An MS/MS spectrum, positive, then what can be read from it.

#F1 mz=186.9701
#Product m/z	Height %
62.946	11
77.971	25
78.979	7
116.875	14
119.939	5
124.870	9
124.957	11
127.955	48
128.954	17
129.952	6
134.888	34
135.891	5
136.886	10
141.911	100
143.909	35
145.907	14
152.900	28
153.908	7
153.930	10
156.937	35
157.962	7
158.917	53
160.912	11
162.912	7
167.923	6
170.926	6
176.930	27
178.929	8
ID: Reads as inorganic or metal-containing ion. Confidence 0.65. tR 16 s.

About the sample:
Study organism: Paenibacillus
MS platform: impact HD
Dataset: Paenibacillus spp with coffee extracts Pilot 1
